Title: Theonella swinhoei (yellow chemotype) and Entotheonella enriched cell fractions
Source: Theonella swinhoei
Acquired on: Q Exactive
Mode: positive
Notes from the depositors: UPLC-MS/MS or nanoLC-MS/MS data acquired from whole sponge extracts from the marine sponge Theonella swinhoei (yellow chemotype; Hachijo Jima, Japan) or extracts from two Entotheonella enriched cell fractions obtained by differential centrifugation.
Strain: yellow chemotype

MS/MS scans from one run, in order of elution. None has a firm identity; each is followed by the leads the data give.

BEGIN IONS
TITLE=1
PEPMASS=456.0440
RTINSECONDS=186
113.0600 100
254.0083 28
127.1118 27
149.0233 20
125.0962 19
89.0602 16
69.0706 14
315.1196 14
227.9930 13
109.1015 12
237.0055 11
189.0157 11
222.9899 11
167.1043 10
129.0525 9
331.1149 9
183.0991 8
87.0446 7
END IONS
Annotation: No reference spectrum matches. Formula: undetermined. Fragments with one fitting formula: 89.0602 C4H9O2+, 87.0446 C4H7O2+, 69.0706 C5H9+.

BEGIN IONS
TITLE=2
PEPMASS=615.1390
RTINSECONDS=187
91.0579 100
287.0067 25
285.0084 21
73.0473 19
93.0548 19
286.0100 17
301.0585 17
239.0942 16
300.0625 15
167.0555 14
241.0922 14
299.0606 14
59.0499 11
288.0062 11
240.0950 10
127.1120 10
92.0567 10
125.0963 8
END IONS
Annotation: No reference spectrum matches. Formula: undetermined. Fragments with one fitting formula: 93.0548 C3H9O3+, 59.0499 C3H7O+.

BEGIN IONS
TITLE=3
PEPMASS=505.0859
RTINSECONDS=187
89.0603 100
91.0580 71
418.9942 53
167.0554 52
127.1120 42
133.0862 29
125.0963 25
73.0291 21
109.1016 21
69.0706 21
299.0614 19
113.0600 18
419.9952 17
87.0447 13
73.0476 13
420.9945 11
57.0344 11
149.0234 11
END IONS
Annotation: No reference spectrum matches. Formula: undetermined. Fragments with one fitting formula: 89.0603 C4H9O2+, 87.0447 C4H7O2+, 73.0291 C3H5O2+, 69.0706 C5H9+, 57.0344 C3H5O+.

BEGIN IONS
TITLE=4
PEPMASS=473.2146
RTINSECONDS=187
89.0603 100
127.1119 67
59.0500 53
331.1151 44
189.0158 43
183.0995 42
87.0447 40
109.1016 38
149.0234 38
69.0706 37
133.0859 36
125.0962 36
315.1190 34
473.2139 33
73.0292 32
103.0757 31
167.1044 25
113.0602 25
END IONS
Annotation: Ion C24H34NaO8+, likely [M+Na]+ of C24H34O8; structure open. This ion alone may not settle the call.
Fragment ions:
- 59.0500 = C3H7O+
- 69.0706 = C5H9+
- 73.0292 = C3H5O2+
- 87.0447 = C4H7O2+
- 89.0603 = C4H9O2+
- 103.0757 = C5H11O2+
- 109.1016 = C8H13+
- 113.0602 = C6H9O2+
- 125.0962 = C8H13O+
- 127.1119 = C8H15O+
- 167.1044 = C8H16NaO2+
- 183.0995 = C8H16NaO3+
- 189.0158 = C8H6NaO4+
- 315.1190 = C16H20NaO5+
- 331.1151 = C16H20NaO6+
- 473.2139 = precursor

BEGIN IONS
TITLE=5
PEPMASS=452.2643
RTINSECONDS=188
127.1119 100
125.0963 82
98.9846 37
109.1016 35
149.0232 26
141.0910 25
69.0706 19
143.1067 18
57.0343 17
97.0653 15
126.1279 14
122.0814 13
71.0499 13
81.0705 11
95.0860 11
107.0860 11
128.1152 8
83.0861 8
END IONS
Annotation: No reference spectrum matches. Formula: undetermined. Fragments with one fitting formula: 126.1279 C8H16N+, 122.0814 C4H12NO3+, 83.0861 C6H11+, 81.0705 C6H9+, 69.0706 C5H9+, 57.0343 C3H5O+.

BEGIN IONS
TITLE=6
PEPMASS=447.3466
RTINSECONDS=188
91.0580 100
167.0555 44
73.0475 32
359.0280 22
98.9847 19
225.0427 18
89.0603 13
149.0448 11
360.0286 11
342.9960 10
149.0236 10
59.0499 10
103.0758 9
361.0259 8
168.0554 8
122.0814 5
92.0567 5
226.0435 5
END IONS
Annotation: Likely siloxane background ion. A better scan would help confirm this.

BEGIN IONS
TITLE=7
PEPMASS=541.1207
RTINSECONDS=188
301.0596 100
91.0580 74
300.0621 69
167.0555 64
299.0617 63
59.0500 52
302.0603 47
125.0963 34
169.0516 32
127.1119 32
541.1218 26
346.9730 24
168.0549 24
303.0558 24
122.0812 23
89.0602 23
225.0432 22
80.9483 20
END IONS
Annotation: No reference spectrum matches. Formula: undetermined. Fragments with one fitting formula: 122.0812 C4H12NO3+, 89.0602 C4H9O2+, 59.0500 C3H7O+.

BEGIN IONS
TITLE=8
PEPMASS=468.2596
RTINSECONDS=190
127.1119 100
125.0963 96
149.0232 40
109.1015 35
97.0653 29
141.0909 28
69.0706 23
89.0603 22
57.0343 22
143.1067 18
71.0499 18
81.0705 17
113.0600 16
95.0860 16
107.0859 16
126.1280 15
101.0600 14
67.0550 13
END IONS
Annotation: Ion C24H38NO8+, likely [M+NH4]+ of C24H34O8; structure open.
Fragment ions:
- 57.0343 = C3H5O+
- 67.0550 = C5H7+
- 69.0706 = C5H9+
- 71.0499 = C4H7O+
- 81.0705 = C6H9+
- 89.0603 = C4H9O2+
- 95.0860 = C7H11+
- 97.0653 = C6H9O+
- 101.0600 = C5H9O2+
- 107.0859 = C8H11+
- 109.1015 = C8H13+
- 113.0600 = C6H9O2+
- 125.0963 = C8H13O+
- 127.1119 = C8H15O+
- 141.0909 = C8H13O2+
- 143.1067 = C8H15O2+

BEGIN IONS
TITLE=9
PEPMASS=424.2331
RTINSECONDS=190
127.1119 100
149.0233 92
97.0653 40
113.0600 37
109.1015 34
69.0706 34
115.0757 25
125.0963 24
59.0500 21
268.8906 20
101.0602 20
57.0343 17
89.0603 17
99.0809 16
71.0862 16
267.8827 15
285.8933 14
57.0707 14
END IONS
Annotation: Tentative composition C22H34NO7+.
Fragment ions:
- 57.0343 = C3H5O+
- 57.0707 = C4H9+
- 59.0500 = C3H7O+
- 69.0706 = C5H9+
- 71.0862 = C5H11+
- 89.0603 = C4H9O2+
- 97.0653 = C6H9O+
- 99.0809 = C6H11O+
- 101.0602 = C5H9O2+
- 109.1015 = C8H13+
- 113.0600 = C6H9O2+
- 115.0757 = C6H11O2+
- 125.0963 = C8H13O+
- 127.1119 = C8H15O+

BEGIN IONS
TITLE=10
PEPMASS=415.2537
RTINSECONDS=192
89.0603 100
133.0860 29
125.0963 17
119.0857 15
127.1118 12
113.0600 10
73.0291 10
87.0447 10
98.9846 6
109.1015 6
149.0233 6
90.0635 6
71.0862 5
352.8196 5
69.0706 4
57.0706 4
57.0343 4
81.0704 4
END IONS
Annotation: Tentative composition C18H39O10+.
Ranked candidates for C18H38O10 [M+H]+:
- Nonaethylene glycol, OCCOCCOCCOCCOCCOCCOCCOCCOCCO, p=26%
- something else, p=74%
Fragment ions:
- 57.0706 = C4H9+
- 69.0706 = C5H9+
- 71.0862 = C5H11+
- 73.0291 = C3H5O2+
- 87.0447 = C4H7O2+
- 89.0603 = C4H9O2+
- 109.1015 = C8H13+
- 113.0600 = C6H9O2+
- 119.0857 = C9H11+
- 125.0963 = C8H13O+
- 127.1118 = C8H15O+

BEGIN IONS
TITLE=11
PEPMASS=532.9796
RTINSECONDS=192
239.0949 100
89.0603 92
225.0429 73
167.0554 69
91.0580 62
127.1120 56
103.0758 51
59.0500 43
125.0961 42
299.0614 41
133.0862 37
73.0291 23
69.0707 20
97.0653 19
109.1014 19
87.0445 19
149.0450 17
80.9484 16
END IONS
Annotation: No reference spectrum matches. Formula: undetermined. Fragments with one fitting formula: 89.0603 C4H9O2+, 87.0445 C4H7O2+, 73.0291 C3H5O2+, 69.0707 C5H9+, 59.0500 C3H7O+.

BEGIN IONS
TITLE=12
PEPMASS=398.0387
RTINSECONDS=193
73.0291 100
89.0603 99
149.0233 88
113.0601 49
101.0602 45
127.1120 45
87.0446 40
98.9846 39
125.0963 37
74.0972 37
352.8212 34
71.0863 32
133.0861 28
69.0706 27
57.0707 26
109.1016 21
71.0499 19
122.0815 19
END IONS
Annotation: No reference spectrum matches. Formula: undetermined. Fragments with one fitting formula: 122.0815 C4H12NO3+, 89.0603 C4H9O2+, 87.0446 C4H7O2+, 74.0972 C4H12N+, 73.0291 C3H5O2+, 71.0863 C5H11+, 69.0706 C5H9+, 57.0707 C4H9+.

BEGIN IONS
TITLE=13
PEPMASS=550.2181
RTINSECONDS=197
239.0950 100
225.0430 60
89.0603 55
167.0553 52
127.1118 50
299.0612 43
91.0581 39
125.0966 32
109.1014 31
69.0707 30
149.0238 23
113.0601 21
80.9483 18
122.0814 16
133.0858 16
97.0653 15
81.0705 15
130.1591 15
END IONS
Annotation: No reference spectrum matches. Formula: undetermined. Fragments with one fitting formula: 130.1591 C8H20N+, 122.0814 C4H12NO3+, 89.0603 C4H9O2+, 69.0707 C5H9+.

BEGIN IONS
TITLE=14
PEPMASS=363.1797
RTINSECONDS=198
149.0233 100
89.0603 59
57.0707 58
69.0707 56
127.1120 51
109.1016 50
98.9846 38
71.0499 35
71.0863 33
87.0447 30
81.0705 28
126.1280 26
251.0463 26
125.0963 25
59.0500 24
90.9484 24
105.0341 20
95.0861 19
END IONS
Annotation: Tentative composition C20H27O6+.
Fragment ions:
- 57.0707 = C4H9+
- 59.0500 = C3H7O+
- 69.0707 = C5H9+
- 71.0499 = C4H7O+
- 71.0863 = C5H11+
- 81.0705 = C6H9+
- 87.0447 = C4H7O2+
- 89.0603 = C4H9O2+
- 95.0861 = C7H11+
- 105.0341 = C7H5O+
- 109.1016 = C8H13+
- 125.0963 = C8H13O+
- 127.1120 = C8H15O+

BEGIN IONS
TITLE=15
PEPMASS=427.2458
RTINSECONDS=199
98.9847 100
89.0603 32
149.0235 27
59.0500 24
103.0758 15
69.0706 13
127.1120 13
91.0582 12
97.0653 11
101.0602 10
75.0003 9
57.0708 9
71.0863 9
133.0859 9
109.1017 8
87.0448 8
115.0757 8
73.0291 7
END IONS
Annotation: Ion C24H36NaO5+, likely [M+Na]+ of C24H36O5; structure open. Class: Benzene and substituted derivatives. This ion alone may not settle the call.
Fragment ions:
- 57.0708 = C4H9+
- 59.0500 = C3H7O+
- 69.0706 = C5H9+
- 71.0863 = C5H11+
- 73.0291 = C3H5O2+
- 87.0448 = C4H7O2+
- 97.0653 = C6H9O+
- 101.0602 = C5H9O2+
- 103.0758 = C5H11O2+
- 109.1017 = C8H13+
- 115.0757 = C6H11O2+
- 127.1120 = C8H15O+

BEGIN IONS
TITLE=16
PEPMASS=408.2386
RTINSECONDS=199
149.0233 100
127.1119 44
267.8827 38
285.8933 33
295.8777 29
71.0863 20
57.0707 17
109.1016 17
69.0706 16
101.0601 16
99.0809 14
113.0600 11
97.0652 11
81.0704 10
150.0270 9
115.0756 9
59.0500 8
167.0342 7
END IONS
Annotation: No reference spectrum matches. Formula: undetermined. Fragments with one fitting formula: 71.0863 C5H11+, 69.0706 C5H9+, 59.0500 C3H7O+, 57.0707 C4H9+.

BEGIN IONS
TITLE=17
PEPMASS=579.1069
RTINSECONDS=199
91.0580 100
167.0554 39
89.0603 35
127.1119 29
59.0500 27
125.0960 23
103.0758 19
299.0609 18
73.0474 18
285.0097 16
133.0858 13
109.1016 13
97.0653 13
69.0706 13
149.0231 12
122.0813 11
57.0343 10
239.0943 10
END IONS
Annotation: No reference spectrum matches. Formula: undetermined. Fragments with one fitting formula: 122.0813 C4H12NO3+, 89.0603 C4H9O2+, 69.0706 C5H9+, 59.0500 C3H7O+, 57.0343 C3H5O+.

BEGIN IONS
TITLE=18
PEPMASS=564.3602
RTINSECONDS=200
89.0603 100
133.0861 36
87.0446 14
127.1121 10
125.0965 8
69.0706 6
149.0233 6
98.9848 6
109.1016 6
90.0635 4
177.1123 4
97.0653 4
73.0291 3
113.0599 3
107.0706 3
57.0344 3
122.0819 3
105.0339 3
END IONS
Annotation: Likely dodecaethylene glycol, OCCOCCOCCOCCOCCOCCOCCOCCOCCOCCOCCOCCO (C24H50O13, [M+NH4]+). Class: Organooxygen compounds. A better scan would help confirm this.
Ranked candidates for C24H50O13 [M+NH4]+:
- dodecaethylene glycol, OCCOCCOCCOCCOCCOCCOCCOCCOCCOCCOCCOCCO, p=79%
- something else, p=21%
Fragment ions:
- 69.0706 = C5H9+
- 87.0446 = C4H7O2+
- 89.0603 = C4H9O2+ from *CCOCCO
- 109.1016 = C8H13+
- 125.0965 = C8H13O+
- 127.1121 = C8H15O+
- 177.1123 = C8H17O4+ from *CCOCCOCCOCCO

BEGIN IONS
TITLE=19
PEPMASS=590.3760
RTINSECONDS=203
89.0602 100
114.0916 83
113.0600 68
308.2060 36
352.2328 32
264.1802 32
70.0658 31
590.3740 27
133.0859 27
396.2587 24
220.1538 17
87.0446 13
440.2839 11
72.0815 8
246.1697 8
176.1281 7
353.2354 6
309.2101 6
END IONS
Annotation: Ion C26H56NO13+, likely [M+H]+ of C26H55NO13; structure open.
Fragment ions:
- 70.0658 = C4H8N+
- 72.0815 = C4H10N+
- 87.0446 = C4H7O2+
- 89.0602 = C4H9O2+
- 113.0600 = C6H9O2+
- 114.0916 = C6H12NO+
- 176.1281 = C8H18NO3+
- 220.1538 = C10H22NO4+
- 246.1697 = C12H24NO4+
- 264.1802 = C12H26NO5+
- 308.2060 = C14H30NO6+
- 352.2328 = C16H34NO7+
- 396.2587 = C18H38NO8+
- 440.2839 = C20H42NO9+
- 590.3740 = precursor

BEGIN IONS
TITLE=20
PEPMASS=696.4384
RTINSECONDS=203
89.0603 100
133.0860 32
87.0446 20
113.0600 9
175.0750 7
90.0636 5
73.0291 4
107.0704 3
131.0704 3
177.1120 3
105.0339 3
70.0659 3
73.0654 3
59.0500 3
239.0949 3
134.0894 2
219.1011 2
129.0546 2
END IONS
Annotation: Likely HO-PEG15-OH, OCCOCCOCCOCCOCCOCCOCCOCCOCCOCCOCCOCCOCCOCCOCCO or a close isomer (C30H62O16, [M+NH4]+). Class: Organooxygen compounds.
Ranked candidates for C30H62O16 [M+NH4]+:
- HO-PEG15-OH, OCCOCCOCCOCCOCCOCCOCCOCCOCCOCCOCCOCCOCCOCCOCCO, p=43%
- something else, p=57%
Fragment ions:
- 73.0291 = C3H5O2+
- 87.0446 = C4H7O2+
- 89.0603 = C4H9O2+
- 113.0600 = C6H9O2+
- 175.0750 = C11H11O2+

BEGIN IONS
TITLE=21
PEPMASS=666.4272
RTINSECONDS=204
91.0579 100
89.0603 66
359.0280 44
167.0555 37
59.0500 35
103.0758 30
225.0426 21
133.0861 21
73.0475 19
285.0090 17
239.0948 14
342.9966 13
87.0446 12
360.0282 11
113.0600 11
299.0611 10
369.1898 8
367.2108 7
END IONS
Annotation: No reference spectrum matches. Formula: undetermined. Fragments with one fitting formula: 89.0603 C4H9O2+, 87.0446 C4H7O2+, 59.0500 C3H7O+.

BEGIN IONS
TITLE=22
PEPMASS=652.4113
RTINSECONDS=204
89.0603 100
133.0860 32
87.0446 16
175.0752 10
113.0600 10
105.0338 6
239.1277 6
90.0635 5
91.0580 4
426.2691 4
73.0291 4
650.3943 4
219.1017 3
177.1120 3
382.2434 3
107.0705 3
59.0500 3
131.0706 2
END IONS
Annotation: Likely HO-PEG14-OH, OCCOCCOCCOCCOCCOCCOCCOCCOCCOCCOCCOCCOCCOCCO or a close isomer (C28H58O15, [M+NH4]+). Class: Organooxygen compounds.
Ranked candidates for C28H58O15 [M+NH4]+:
- HO-PEG14-OH, OCCOCCOCCOCCOCCOCCOCCOCCOCCOCCOCCOCCOCCOCCO, p=41%
- something else, p=59%
Fragment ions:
- 73.0291 = C3H5O2+
- 87.0446 = C4H7O2+
- 89.0603 = C4H9O2+
- 105.0338 = C7H5O+
- 113.0600 = C6H9O2+
- 175.0752 = C11H11O2+
- 239.1277 = C13H19O4+

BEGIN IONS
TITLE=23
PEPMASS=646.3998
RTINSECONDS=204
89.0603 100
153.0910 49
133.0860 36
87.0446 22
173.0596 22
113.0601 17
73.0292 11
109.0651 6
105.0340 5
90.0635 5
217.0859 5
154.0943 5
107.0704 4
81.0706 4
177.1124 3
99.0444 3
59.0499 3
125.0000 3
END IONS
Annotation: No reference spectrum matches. Formula: undetermined. Fragments with one fitting formula: 89.0603 C4H9O2+, 87.0446 C4H7O2+, 73.0292 C3H5O2+.

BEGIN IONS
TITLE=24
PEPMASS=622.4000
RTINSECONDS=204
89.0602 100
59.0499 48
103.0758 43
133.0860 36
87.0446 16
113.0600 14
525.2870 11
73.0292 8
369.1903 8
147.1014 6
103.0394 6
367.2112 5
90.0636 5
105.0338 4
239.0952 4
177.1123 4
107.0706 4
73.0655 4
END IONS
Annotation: [M+NH4]+ of C27H56O14; best candidate, uncertain: COCCOCCOCCOCCOCCOCCOCCOCCOCCOCCOCCOCCOCCO. Class: Organooxygen compounds.
Ranked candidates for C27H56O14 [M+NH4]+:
- COCCOCCOCCOCCOCCOCCOCCOCCOCCOCCOCCOCCOCCO, p=62%
- something else, p=38%
Fragment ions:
- 59.0499 = C3H7O+
- 73.0292 = C3H5O2+
- 87.0446 = C4H7O2+
- 89.0602 = C4H9O2+
- 103.0394 = C4H7O3+
- 103.0758 = C5H11O2+
- 105.0338 = C7H5O+
- 113.0600 = C6H9O2+
- 147.1014 = C7H15O3+

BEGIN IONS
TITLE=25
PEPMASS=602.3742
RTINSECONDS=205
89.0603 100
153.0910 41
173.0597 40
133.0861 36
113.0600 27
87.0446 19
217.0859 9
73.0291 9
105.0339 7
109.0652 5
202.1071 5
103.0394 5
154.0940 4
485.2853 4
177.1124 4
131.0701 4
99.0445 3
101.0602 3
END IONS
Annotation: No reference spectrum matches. Formula: undetermined. Fragments with one fitting formula: 89.0603 C4H9O2+, 87.0446 C4H7O2+, 73.0291 C3H5O2+.
